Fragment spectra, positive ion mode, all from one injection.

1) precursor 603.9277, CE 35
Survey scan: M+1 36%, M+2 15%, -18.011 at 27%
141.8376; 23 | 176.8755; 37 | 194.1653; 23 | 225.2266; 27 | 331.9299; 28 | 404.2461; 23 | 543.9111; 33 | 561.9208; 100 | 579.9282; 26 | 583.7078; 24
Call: Likely inorganic or metal-containing ion. Confidence 0.65. RT 623 s.

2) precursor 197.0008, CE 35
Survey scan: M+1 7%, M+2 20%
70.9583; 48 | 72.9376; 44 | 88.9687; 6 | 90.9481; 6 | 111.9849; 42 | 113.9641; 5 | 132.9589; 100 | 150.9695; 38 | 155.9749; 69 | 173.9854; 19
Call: Likely inorganic or metal-containing ion. Confidence 0.80. RT 624 s.

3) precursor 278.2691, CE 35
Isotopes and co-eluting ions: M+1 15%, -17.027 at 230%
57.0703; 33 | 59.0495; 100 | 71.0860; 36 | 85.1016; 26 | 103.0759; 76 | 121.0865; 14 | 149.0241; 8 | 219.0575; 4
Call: Tentatively 1-[2-(2-methoxyethoxy)ethoxy]decane, CCCCCCCCCCOCCOCCOC or a related isomer (C15H32O3, [M+NH4]+). Likely class: Organooxygen compounds. Confidence 0.52. RT 624 s.
Structure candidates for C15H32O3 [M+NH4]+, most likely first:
1-[2-(2-methoxyethoxy)ethoxy]decane, CCCCCCCCCCOCCOCCOC 52%
2-(1-decoxypropan-2-yloxy)ethanol, CCCCCCCCCCOCC(C)OCCO 4%
other 44%
Annotated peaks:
m/z 57.0703 C4H9+
m/z 59.0495 C3H7O+
m/z 71.0860 C5H11+
m/z 85.1016 C6H13+ (loss of C9H23NO3)
m/z 103.0759 C5H11O2+ (loss of C10H25NO)
m/z 121.0865 C5H13O3+ (loss of C10H23N)

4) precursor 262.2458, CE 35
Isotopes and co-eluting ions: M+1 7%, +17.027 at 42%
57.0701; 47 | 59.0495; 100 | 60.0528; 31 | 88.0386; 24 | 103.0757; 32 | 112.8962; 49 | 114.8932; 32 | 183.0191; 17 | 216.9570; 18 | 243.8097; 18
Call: Ion formula C15H33O3+; adduct and structure open. The selected precursor is its M+1 isotope peak. RT 624 s.

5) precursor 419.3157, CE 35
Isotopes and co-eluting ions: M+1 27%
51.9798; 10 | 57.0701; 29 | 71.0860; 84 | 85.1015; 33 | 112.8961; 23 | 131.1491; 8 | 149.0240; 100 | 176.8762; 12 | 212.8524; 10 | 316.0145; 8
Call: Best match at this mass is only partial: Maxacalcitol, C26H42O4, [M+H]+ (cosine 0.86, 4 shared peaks). Candidate ion formulas, none certain: C26H43O4+, score 0.76. Top candidate: [M+H]+ of C26H42O4. Assuming C26H43O4+: assigned ions: 149.0240 C8H5O3+, 85.1015 C6H13+, 71.0860 C5H11+, 57.0701 C4H9+. RT 624 s.

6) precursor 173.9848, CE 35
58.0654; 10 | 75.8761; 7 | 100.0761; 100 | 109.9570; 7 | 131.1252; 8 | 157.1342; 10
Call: Unassigned. The spectrum may be mixed. RT 625 s.

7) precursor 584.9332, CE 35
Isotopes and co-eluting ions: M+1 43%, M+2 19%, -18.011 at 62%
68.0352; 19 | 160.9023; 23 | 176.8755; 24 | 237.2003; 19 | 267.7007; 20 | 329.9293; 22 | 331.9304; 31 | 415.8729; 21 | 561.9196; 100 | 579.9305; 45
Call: Likely inorganic or metal-containing ion. Confidence 0.65. RT 625 s.

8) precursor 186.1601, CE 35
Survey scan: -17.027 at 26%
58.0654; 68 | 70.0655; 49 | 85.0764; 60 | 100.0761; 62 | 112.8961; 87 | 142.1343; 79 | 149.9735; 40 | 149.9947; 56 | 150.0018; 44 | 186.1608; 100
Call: Ion formula probably C9H20N3O+. This spectrum alone may not be enough to confirm it. RT 625 s.

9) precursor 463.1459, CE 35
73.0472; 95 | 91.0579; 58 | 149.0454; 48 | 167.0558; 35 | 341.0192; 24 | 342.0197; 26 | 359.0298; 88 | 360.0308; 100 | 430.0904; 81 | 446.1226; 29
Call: Likely siloxane background ion. Confidence 0.95. RT 626 s.

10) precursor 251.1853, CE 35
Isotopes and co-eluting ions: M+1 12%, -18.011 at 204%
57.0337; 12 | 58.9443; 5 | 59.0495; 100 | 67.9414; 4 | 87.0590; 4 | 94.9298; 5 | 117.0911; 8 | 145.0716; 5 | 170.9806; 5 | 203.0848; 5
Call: Tentatively Tetrapropylene glycol, CC(O)COC(C)COC(C)COC(C)CO or a related isomer (C12H26O5, [M+H]+). Likely class: Organooxygen compounds. Confidence 0.51. RT 626 s.
Structure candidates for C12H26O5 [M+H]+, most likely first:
Tetrapropylene glycol, CC(O)COC(C)COC(C)COC(C)CO 32%
CC(O)COCC(C)OC(C)COCC(C)O 7%
1-[2-[2-(2-hydroxypropoxy)propoxy]propoxy]propan-2-ol, CC(O)COCC(C)OCC(C)OCC(C)O 6%
3-[3-[3-(3-hydroxypropoxy)propoxy]propoxy]propan-1-ol, OCCCOCCCOCCCOCCCO 4%
other 51%
Annotated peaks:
m/z 57.0337 C3H5O+ (loss of C9H22O4)
m/z 59.0495 C3H7O+ (loss of C9H20O4)
m/z 117.0911 C6H13O2+ (loss of C6H14O3)

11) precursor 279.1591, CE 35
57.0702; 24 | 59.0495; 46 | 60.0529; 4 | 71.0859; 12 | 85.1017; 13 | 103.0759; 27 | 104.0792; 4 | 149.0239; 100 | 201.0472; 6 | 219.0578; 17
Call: Likely formula C16H22O4 ([M+H]+, ion C16H23O4+). Likely class: Benzene and substituted derivatives. Confidence 0.81. The spectrum may be mixed. RT 626 s.
Structure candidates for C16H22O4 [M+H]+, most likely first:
Octyl hydrogen phthalate, CCCCCCCCOC(=O)c1ccccc1C(=O)O 16%
Dibutyl phthalate, CCCCOC(=O)c1ccccc1C(=O)OCCCC 4%
Diisobutyl phthalate, CC(C)COC(=O)c1ccccc1C(=O)OCC(C)C 4%
other 76%
Annotated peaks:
m/z 57.0702 C4H9+
m/z 59.0495 C3H7O+
m/z 71.0859 C5H11+
m/z 85.1017 C6H13+ (loss of C10H10O4)
m/z 103.0759 C5H11O2+ (loss of C11H12O2)
m/z 149.0239 C8H5O3+ (loss of C8H18O)

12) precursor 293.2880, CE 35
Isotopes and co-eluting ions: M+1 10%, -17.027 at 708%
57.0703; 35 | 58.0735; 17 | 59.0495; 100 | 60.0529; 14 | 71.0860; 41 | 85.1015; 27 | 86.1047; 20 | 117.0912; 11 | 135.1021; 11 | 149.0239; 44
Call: Likely formula C16H34O3 ([M+NH4]+, ion C16H38NO3+). The selected precursor is its M+1 isotope peak. Confidence 0.89. RT 626 s.

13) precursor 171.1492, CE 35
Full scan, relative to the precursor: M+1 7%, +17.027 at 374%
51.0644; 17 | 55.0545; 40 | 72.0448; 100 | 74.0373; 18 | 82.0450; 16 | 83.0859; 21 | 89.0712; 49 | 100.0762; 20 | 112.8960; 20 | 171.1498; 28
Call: [M+H]+ of C9H18N2O; best candidate, uncertain: 3-Cyclohexyl-1,1-dimethylurea, CN(C)C(=O)NC1CCCCC1. Confidence 0.58. RT 626 s.
Structure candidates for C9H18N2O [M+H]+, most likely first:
3-Cyclohexyl-1,1-dimethylurea, CN(C)C(=O)NC1CCCCC1 58%
N,N,4,4,6-pentamethyl-5,6-dihydro-1,3-oxazin-2-amine, CC1CC(C)(C)N=C(N(C)C)O1 5%
other 37%
Annotated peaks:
m/z 55.0545 C4H7+ (loss of C5H12N2O)
m/z 72.0448 C3H6NO+ (loss of C6H13N)
m/z 83.0859 C6H11+ (loss of C3H8N2O)
m/z 89.0712 C3H9N2O+ (loss of C6H10)
m/z 100.0762 C5H10NO+ (loss of C4H9N)
m/z 171.1498 precursor

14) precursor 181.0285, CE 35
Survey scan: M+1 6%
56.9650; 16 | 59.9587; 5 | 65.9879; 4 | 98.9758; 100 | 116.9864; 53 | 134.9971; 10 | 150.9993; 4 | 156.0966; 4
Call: Likely inorganic or metal-containing ion. Confidence 0.80. RT 627 s.

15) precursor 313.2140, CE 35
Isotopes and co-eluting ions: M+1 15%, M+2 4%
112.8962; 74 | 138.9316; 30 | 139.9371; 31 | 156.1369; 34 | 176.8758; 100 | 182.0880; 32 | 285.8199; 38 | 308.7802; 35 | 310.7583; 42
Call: Ion formula C16H34KO3+; adduct and structure open. This ion alone may not settle the call. Much of the strong signal is not assigned to this ion. RT 627 s.

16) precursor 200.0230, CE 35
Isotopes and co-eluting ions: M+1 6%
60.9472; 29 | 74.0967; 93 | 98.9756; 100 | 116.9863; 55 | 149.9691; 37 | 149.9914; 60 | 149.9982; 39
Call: Likely inorganic or metal-containing ion. This scan alone may not settle the call. Confidence 0.78. RT 627 s.

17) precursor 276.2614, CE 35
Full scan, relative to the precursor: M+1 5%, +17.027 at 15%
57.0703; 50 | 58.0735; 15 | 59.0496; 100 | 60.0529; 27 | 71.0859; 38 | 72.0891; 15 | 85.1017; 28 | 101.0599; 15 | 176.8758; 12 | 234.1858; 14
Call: Likely formula C16H34O3 ([M+H]+, ion C16H35O3+). The selected precursor is its M+1 isotope peak. Confidence 0.91. RT 627 s.

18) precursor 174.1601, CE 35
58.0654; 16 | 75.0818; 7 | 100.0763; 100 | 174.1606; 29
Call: Likely formula C8H19N3O ([M+H]+, ion C8H20N3O+). Likely class: Carboxylic acids and derivatives. Confidence 0.88. The spectrum may be mixed. RT 628 s.
Annotated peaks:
m/z 58.0654 C3H8N+ (loss of C5H12N2O)
m/z 75.0818 C4H11O+ (loss of C4H9N3)
m/z 100.0763 C5H10NO+ (loss of C3H10N2)
m/z 174.1606 precursor

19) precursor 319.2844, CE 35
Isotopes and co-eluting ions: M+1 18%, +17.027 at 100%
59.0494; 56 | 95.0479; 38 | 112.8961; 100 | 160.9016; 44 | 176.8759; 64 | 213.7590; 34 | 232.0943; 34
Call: Ion formula probably C18H39O4+. This ion alone may not settle the call. Much of the strong signal is not assigned to this ion. RT 628 s.

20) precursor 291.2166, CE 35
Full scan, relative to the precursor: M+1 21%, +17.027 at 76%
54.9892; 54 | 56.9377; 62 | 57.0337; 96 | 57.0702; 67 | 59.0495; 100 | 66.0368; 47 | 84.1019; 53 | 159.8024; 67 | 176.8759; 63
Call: Ion formula probably C15H31O5+. Much of the strong signal is not assigned to this ion. RT 628 s.

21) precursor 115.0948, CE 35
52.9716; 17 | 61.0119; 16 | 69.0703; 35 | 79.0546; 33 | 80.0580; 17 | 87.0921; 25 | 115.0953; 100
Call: Ion formula C6H12NO+; adduct and structure open. The selected precursor is its M+1 isotope peak. The spectrum may be mixed. RT 628 s.

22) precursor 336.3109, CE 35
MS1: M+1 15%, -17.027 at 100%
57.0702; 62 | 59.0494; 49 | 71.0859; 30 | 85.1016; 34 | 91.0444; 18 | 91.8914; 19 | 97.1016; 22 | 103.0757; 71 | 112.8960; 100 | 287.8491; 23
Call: Ion formula probably C18H42NO4+. Confidence 0.66. RT 629 s.
Structure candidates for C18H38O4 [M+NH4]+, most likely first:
1-[2-[2-(2-methoxyethoxy)ethoxy]ethoxy]undecane, CCCCCCCCCCCOCCOCCOCCOC 53%
other 47%
Annotated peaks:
m/z 57.0702 C4H9+
m/z 59.0494 C3H7O+
m/z 71.0859 C5H11+
m/z 85.1016 C6H13+
m/z 97.1016 C7H13+
m/z 103.0757 C5H11O2+

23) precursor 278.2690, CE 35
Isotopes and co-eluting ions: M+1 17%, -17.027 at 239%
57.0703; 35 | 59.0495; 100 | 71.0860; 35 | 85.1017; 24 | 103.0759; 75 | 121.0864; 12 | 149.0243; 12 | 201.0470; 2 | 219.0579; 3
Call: Tentatively 1-[2-(2-methoxyethoxy)ethoxy]decane, CCCCCCCCCCOCCOCCOC or a related isomer (C15H32O3, [M+NH4]+). Likely class: Organooxygen compounds. Confidence 0.52. RT 629 s.
Structure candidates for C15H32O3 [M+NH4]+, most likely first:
1-[2-(2-methoxyethoxy)ethoxy]decane, CCCCCCCCCCOCCOCCOC 52%
2-(1-decoxypropan-2-yloxy)ethanol, CCCCCCCCCCOCC(C)OCCO 4%
other 44%
Annotated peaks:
m/z 57.0703 C4H9+
m/z 59.0495 C3H7O+
m/z 71.0860 C5H11+
m/z 85.1017 C6H13+ (loss of C9H23NO3)
m/z 103.0759 C5H11O2+ (loss of C10H25NO)
m/z 121.0864 C5H13O3+ (loss of C10H23N)

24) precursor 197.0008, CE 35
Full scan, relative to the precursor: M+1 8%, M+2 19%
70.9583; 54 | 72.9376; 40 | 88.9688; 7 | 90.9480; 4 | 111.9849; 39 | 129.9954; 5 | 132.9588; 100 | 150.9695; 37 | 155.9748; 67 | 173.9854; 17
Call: Likely inorganic or metal-containing ion. Confidence 0.80. RT 629 s.

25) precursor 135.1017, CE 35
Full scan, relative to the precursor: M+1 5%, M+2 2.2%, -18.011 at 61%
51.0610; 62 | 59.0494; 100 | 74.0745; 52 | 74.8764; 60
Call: Likely formula C6H14O3 ([M+H]+, ion C6H15O3+). Much of the strong signal is not assigned to this ion. RT 629 s.

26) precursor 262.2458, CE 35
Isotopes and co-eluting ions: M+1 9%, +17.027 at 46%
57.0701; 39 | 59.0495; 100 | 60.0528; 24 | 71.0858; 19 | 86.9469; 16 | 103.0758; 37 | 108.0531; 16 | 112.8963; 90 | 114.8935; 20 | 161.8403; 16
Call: Ion formula C15H33O3+; adduct and structure open. The selected precursor is its M+1 isotope peak. RT 629 s.

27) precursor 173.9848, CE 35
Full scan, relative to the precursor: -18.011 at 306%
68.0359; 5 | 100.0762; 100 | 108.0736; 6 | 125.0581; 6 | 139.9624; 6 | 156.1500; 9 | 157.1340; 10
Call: No annotation. RT 630 s.

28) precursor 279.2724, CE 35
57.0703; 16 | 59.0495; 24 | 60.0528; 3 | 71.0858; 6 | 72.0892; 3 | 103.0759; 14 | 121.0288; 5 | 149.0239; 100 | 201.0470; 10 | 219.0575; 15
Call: Ion formula C15H36NO3+; adduct and structure open. The selected precursor is its M+1 isotope peak. The spectrum may be mixed. RT 630 s.

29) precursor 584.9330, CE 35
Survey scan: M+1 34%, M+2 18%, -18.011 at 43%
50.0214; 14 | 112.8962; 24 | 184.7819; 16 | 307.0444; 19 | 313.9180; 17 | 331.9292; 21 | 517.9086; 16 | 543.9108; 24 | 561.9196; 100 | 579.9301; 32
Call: Likely inorganic or metal-containing ion. Confidence 0.80. RT 630 s.

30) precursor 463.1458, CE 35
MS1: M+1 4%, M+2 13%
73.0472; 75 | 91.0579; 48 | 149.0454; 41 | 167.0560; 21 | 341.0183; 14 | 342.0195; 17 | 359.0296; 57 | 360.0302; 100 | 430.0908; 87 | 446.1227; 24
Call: Likely siloxane background ion. Confidence 0.95. RT 631 s.

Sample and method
Organism: Vibrio cholerae
Acquired on: Thermo Fusion Orbitrap
Strain: N16961 background
Method: hilic pos
Material: bacterial cells
This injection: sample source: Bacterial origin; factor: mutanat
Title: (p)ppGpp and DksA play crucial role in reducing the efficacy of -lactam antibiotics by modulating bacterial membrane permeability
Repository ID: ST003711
